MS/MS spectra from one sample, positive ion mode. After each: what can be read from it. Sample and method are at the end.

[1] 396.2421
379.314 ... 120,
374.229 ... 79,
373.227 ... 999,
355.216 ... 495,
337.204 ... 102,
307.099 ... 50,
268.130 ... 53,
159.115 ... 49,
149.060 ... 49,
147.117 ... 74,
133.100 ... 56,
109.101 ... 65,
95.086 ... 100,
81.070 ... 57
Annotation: Low-mass fragments fit 147.117 C11H15+, 109.101 C8H13+, 95.086 C7H11+, 81.070 C6H9+. No confident formula. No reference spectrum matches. Elutes at 352 s.

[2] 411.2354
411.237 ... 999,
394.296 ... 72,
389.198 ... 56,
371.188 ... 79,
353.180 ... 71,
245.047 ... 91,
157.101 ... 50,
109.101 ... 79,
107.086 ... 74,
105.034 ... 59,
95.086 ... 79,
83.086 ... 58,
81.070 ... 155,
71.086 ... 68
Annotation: Ion formula probably C20H36NaO7+. Elutes at 356 s.
Peak formulas, by exact mass: 71.086 = C5H11+; 81.070 = C6H9+; 83.086 = C6H11+; 95.086 = C7H11+; 105.034 = C7H5O+; 107.086 = C8H11+; 109.101 = C8H13+; 157.101 = C12H13+; 411.237 = C20H36NaO7+ precursor

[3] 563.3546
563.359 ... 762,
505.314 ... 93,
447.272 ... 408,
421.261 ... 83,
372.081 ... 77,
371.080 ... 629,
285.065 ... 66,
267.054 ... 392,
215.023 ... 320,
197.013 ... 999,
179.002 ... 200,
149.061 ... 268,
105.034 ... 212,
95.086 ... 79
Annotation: Ion formula probably C30H52NaO8+. Much of the strong signal is not assigned to this ion. Elutes at 348 s.

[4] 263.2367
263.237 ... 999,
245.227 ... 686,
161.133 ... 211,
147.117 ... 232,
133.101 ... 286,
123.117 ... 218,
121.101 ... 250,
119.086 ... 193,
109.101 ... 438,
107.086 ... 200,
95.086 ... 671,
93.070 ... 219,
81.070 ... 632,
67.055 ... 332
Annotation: Ion formula C18H31O+; adduct and structure open. Elutes at 350 s.
Peak formulas, by exact mass: 67.055 = C5H7+ loss of C13H24O; 81.070 = C6H9+ loss of C12H22O; 93.070 = C7H9+ loss of C11H22O; 95.086 = C7H11+ loss of C11H20O; 107.086 = C8H11+ loss of C10H20O; 109.101 = C8H13+ loss of C10H18O; 119.086 = C9H11+ loss of C9H20O; 121.101 = C9H13+ loss of C9H18O; 123.117 = C9H15+ loss of C9H16O; 133.101 = C10H13+ loss of C8H18O; 147.117 = C11H15+ loss of C7H16O; 161.133 = C12H17+ loss of C6H14O; 245.227 = C18H29+ loss of H2O; 263.237 = C18H31O+ precursor

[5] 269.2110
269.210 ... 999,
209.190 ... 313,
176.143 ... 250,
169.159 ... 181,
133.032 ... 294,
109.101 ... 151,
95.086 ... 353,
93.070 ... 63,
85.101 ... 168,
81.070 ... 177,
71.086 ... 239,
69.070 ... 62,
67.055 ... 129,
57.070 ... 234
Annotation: Neutral losses: C2H4O2 to 209.190. Low-mass fragments fit 169.159 C11H21O+, 109.101 C8H13+, 95.086 C7H11+, 93.070 C7H9+, 85.101 C6H13+, 81.070 C6H9+, 71.086 C5H11+, 69.070 C5H9+, 67.055 C5H7+, 57.070 C4H9+. No confident formula. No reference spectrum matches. Elutes at 361 s.

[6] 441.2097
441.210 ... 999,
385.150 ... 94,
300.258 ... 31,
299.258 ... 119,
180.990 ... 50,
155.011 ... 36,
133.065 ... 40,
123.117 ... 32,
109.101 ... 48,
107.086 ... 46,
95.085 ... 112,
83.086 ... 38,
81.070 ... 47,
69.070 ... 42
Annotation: Low-mass fragments fit 123.117 C9H15+, 109.101 C8H13+, 107.086 C8H11+, 95.085 C7H11+, 83.086 C6H11+, 81.070 C6H9+, 69.070 C5H9+. No confident formula. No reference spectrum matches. Elutes at 352 s.

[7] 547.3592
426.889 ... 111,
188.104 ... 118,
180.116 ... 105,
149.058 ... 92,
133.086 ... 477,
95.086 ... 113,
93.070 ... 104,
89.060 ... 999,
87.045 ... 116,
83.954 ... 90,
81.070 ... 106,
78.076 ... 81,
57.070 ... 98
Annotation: Likely formula C30H52O7 ([M+Na]+, ion C30H52NaO7+). This scan alone may not settle the call. Elutes at 362 s.
Peak formulas, by exact mass: 57.070 = C4H9+; 81.070 = C6H9+; 87.045 = C4H7O2+; 93.070 = C7H9+; 95.086 = C7H11+; 149.058 = C7H10NaO2+

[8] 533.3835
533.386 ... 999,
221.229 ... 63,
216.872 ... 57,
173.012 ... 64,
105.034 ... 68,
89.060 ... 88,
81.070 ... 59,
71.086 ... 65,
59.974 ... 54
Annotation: Ion formula probably C32H53O6+. Elutes at 360 s.
Peak formulas, by exact mass: 71.086 = C5H11+; 81.070 = C6H9+; 105.034 = C7H5O+; 533.386 = C32H53O6+ precursor

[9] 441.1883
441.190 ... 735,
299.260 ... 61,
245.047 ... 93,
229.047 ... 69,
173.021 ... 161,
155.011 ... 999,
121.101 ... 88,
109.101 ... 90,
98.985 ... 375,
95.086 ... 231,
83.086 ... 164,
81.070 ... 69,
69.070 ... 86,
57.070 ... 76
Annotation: Ion formula probably C23H30NaO7+. Elutes at 356 s.
Peak formulas, by exact mass: 57.070 = C4H9+; 69.070 = C5H9+; 81.070 = C6H9+; 83.086 = C6H11+; 95.086 = C7H11+; 109.101 = C8H13+; 121.101 = C9H13+; 173.021 = C8H6NaO3+; 229.047 = C11H10NaO4+; 441.190 = C23H30NaO7+ precursor

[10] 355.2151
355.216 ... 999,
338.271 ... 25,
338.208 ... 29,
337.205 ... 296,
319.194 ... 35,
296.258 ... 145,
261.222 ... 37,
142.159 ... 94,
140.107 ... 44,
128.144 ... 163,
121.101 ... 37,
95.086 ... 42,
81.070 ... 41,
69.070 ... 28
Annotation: Neutral losses: H2O to 337.205, 2 H2O to 319.194. Low-mass fragments fit 142.159 C9H20N+, 140.107 C8H14NO+, 128.144 C8H18N+, 121.101 C9H13+, 95.086 C7H11+, 81.070 C6H9+, 69.070 C5H9+. No confident formula. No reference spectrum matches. Elutes at 358 s.

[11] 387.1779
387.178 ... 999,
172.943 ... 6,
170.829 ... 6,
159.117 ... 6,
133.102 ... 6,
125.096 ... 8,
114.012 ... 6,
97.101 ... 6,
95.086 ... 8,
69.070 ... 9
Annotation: Ion formula probably C20H28NaO6+. Elutes at 354 s.
Peak formulas, by exact mass: 69.070 = C5H9+; 95.086 = C7H11+; 97.101 = C7H13+; 125.096 = C8H13O+; 133.102 = C10H13+; 159.117 = C12H15+; 387.178 = C20H28NaO6+ precursor

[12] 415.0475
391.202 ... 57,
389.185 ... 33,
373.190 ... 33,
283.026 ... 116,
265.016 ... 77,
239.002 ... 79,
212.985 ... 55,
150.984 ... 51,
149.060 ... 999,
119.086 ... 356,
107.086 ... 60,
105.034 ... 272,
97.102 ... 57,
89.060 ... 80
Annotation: Low-mass fragments fit 119.086 C9H11+, 107.086 C8H11+, 97.102 C7H13+, 89.060 C4H9O2+. No confident formula. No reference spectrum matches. Elutes at 350 s.

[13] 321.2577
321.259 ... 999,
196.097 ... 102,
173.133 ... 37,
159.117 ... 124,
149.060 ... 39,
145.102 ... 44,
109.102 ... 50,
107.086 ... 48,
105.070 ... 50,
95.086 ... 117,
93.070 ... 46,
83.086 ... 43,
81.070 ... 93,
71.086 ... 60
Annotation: Ion formula probably C24H33+. The call may need more than this one scan. Elutes at 346 s.
Possible structures for C24H36O2 [M+H-2H2O]+ (probability): CC12CCC(O)CC1=CC(O)C1C2CCC2(C)C(C3=CCCC3)CCC12 (0.20); CC#CC(C)(O)C1CCC2C3CC=C4CC(O)CCC4(C)C3CCC21C (0.04); CC12CCC(C3=CCCC3)CC1=CC(O)C1C2CCC2(C)C(O)CCC12 (0.04); something else (0.72)
Peak formulas, by exact mass: 71.086 = C5H11+; 81.070 = C6H9+; 83.086 = C6H11+; 93.070 = C7H9+; 95.086 = C7H11+; 105.070 = C8H9+; 107.086 = C8H11+; 109.102 = C8H13+; 145.102 = C11H13+ loss of C13H20; 159.117 = C12H15+ loss of C12H18; 173.133 = C13H17+ loss of C11H16; 321.259 = C24H33+ precursor

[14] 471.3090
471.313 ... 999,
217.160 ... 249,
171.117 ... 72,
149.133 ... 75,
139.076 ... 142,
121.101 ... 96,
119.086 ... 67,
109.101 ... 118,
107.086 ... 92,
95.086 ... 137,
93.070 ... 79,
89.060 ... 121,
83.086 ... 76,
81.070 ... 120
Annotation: Low-mass fragments fit 171.117 C13H15+, 149.133 C11H17+, 121.101 C9H13+, 119.086 C9H11+, 109.101 C8H13+, 107.086 C8H11+, 95.086 C7H11+, 93.070 C7H9+, 89.060 C4H9O2+, 83.086 C6H11+, 81.070 C6H9+. Possible markers: 89.060 (polyethylene glycol unit). Formula candidates: C29H43O5+ (92% of fragment height). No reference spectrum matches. Elutes at 364 s.

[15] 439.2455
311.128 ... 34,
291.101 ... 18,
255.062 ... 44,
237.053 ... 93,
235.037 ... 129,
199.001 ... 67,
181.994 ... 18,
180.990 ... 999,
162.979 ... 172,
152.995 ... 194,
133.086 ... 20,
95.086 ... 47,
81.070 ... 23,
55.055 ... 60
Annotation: Likely formula C20H39O8P ([M+H]+, ion C20H40O8P+). Elutes at 363 s.
Possible structures for C20H39O8P [M+H]+ (probability): CCCCOC(=O)C(CC(=O)OCCCCO)P(=O)(OCCCC)OCCCC (in silico) (0.12); CCCCOC(=O)C(CC(=O)OCC(O)CC)P(=O)(OCCCC)OCCCC (in silico) (0.03); something else (0.85)
Peak formulas, by exact mass: 55.055 = C4H7+; 95.086 = C7H11+; 152.995 = C3H6O5P+; 162.979 = C4H4O5P+; 180.990 = C4H6O6P+; 199.001 = C4H8O7P+; 235.037 = C8H12O6P+; 237.053 = C8H14O6P+; 255.062 = C8H16O7P+ loss of C12H24O

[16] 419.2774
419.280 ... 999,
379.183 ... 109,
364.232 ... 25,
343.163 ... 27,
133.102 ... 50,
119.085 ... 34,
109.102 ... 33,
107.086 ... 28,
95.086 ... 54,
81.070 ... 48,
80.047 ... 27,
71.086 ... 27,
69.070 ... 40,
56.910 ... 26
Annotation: Low-mass fragments fit 133.102 C10H13+, 119.085 C9H11+, 109.102 C8H13+, 107.086 C8H11+, 95.086 C7H11+, 81.070 C6H9+, 71.086 C5H11+, 69.070 C5H9+. No confident formula. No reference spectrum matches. Elutes at 357 s.

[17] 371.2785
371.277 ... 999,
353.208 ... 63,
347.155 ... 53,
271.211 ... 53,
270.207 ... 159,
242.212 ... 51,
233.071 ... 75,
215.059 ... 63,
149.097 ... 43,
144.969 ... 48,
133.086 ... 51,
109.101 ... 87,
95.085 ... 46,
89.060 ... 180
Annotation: Low-mass fragments fit 149.097 C10H13O+, 109.101 C8H13+, 95.085 C7H11+, 89.060 C4H9O2+. Possible markers: 89.060 (polyethylene glycol unit). No confident formula. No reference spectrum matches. Elutes at 362 s.

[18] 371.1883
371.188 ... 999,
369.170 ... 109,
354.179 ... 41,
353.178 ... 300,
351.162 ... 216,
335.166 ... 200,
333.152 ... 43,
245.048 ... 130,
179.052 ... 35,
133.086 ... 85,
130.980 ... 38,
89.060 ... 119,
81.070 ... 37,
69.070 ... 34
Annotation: Neutral losses: H2O to 353.178. Low-mass fragments fit 133.086 C6H13O3+, 89.060 C4H9O2+, 81.070 C6H9+, 69.070 C5H9+. Possible markers: 133.086 (polyethylene glycol unit), 89.060 (polyethylene glycol unit). No confident formula. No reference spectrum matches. Elutes at 359 s.

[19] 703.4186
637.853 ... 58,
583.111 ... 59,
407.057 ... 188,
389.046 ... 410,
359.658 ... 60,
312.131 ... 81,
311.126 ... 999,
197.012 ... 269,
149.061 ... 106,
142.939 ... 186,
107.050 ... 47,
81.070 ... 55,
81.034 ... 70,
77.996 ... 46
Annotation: Low-mass fragments fit 81.070 C6H9+, 81.034 C5H5O+. No confident formula. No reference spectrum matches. Elutes at 346 s.

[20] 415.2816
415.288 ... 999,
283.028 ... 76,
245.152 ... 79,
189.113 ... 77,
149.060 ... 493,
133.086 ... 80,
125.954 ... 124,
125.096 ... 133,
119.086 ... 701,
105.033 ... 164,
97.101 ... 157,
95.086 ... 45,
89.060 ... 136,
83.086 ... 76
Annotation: Low-mass fragments fit 133.086 C6H13O3+, 125.096 C8H13O+, 119.086 C9H11+, 97.101 C7H13+, 95.086 C7H11+, 89.060 C4H9O2+, 83.086 C6H11+. Possible markers: 89.060 (polyethylene glycol unit). No confident formula. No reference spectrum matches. Elutes at 346 s.

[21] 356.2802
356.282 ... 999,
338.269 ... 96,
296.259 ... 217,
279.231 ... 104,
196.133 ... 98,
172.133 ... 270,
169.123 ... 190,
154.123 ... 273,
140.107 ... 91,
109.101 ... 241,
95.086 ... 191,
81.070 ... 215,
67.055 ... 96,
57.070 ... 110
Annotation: Likely formula C20H37NO4 ([M+H]+, ion C20H38NO4+). This scan alone may not settle the call. Elutes at 356 s.
Peak formulas, by exact mass: 57.070 = C4H9+; 67.055 = C5H7+; 81.070 = C6H9+; 95.086 = C7H11+; 109.101 = C8H13+; 140.107 = C8H14NO+; 154.123 = C9H16NO+; 169.123 = C10H17O2+ loss of C10H21NO2; 172.133 = C9H18NO2+ loss of C11H20O2; 196.133 = C11H18NO2+ loss of C9H20O2; 296.259 = C18H34NO2+ loss of C2H4O2; 338.269 = C20H36NO3+ loss of H2O; 356.282 = C20H38NO4+ precursor

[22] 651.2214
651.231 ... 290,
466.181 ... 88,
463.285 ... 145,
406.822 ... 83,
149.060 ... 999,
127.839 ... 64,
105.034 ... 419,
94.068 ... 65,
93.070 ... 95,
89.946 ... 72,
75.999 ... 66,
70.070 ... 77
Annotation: Ion formula probably C36H36NaO10+. This scan alone may not settle the call. Elutes at 350 s.
Possible structures for C18H18O5 [2M+Na]+ (probability): Diethylene glycol dibenzoate, O=C(OCCOCCOC(=O)c1ccccc1)c1ccccc1 (0.30); something else (0.70)
Peak formulas, by exact mass: 93.070 = C7H9+; 105.034 = C7H5O+; 149.060 = C9H9O2+

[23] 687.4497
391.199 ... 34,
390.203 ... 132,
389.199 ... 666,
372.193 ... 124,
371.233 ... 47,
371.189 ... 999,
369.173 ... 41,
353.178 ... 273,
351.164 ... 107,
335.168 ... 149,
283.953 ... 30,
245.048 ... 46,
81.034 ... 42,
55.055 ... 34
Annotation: Formula candidates: C39H64N2O6P+ (97% of fragment height). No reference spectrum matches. Elutes at 352 s.

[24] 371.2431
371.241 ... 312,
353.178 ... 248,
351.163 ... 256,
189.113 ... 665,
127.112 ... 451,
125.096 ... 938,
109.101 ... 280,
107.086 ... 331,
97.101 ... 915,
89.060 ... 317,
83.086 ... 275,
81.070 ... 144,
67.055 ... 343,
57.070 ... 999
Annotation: Ion formula probably C20H35O6+. Elutes at 356 s.
Peak formulas, by exact mass: 57.070 = C4H9+; 67.055 = C5H7+; 81.070 = C6H9+; 83.086 = C6H11+; 89.060 = C4H9O2+; 97.101 = C7H13+; 107.086 = C8H11+; 109.101 = C8H13+; 125.096 = C8H13O+; 127.112 = C8H15O+; 189.113 = C9H17O4+ loss of C11H18O2; 371.241 = C20H35O6+ precursor

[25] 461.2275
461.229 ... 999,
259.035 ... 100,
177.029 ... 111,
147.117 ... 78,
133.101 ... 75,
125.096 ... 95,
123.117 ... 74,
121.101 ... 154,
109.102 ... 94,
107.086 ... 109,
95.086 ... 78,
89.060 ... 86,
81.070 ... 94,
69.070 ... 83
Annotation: Ion formula probably C20H39NaO8P+. Another ion of the same compound would help confirm this. Elutes at 355 s.
Peak formulas, by exact mass: 69.070 = C5H9+; 81.070 = C6H9+; 89.060 = C4H9O2+; 95.086 = C7H11+; 107.086 = C8H11+; 109.102 = C8H13+; 121.101 = C9H13+; 123.117 = C9H15+; 125.096 = C8H13O+; 133.101 = C10H13+; 147.117 = C11H15+; 177.029 = C4H11NaO4P+; 259.035 = C8H13NaO6P+; 461.229 = C20H39NaO8P+ precursor

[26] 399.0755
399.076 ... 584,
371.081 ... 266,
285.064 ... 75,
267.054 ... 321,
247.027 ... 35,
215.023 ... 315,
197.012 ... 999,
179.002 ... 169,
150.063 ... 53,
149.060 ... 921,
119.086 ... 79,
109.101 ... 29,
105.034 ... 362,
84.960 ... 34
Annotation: Neutral losses: CO to 371.081. Low-mass fragments fit 119.086 C9H11+. Formula candidates: C18H15N4O5S+ (90% of fragment height). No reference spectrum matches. Elutes at 348 s.

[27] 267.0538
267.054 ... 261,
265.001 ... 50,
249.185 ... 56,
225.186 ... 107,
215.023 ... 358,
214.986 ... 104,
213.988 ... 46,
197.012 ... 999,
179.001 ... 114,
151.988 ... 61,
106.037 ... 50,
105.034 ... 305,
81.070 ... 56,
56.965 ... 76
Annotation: Low-mass fragments fit 81.070 C6H9+. Formula candidates: C9H15O7S+ (51% of fragment height). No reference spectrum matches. Elutes at 350 s.

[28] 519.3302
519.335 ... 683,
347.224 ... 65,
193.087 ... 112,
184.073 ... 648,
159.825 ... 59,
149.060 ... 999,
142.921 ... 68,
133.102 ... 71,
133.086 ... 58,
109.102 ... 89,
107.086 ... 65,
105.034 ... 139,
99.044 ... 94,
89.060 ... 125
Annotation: Low-mass fragments fit 133.102 C10H13+, 133.086 C6H13O3+, 109.102 C8H13+, 107.086 C8H11+, 99.044 C5H7O2+, 89.060 C4H9O2+. Formula candidates: C30H47O7+ (79% of fragment height). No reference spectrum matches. Elutes at 356 s.

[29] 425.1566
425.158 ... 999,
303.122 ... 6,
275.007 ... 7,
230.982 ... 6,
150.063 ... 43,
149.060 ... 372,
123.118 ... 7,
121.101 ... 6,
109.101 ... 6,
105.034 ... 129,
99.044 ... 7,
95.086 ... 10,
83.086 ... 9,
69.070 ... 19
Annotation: [M+Na]+ of C22H26O7; best candidate, uncertain: 2-[2-[2-(2-benzoyloxyethoxy)ethoxy]ethoxy]ethyl benzoate, O=C(OCCOCCOCCOCCOC(=O)c1ccccc1)c1ccccc1. Elutes at 348 s.
Possible structures for C22H26O7 [M+Na]+ (probability): 2-[2-[2-(2-benzoyloxyethoxy)ethoxy]ethoxy]ethyl benzoate, O=C(OCCOCCOCCOCCOC(=O)c1ccccc1)c1ccccc1 (0.55); something else (0.45)
Peak formulas, by exact mass: 69.070 = C5H9+; 105.034 = C7H5O+; 149.060 = C9H9O2+; 425.158 = C22H26NaO7+ precursor

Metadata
Organism or sample type: Homo sapiens
Mass spectrometer: Q Exactive
Study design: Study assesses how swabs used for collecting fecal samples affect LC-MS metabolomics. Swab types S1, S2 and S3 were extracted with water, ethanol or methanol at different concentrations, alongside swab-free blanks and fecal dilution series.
Swab type: S3
Extract: 100% water
Material: feces
Method: C18 RP-UHPLC Q Exactive positive
Data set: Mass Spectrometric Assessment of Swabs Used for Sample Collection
Tags: Swab, metabolomics, GNPS, feces
Repository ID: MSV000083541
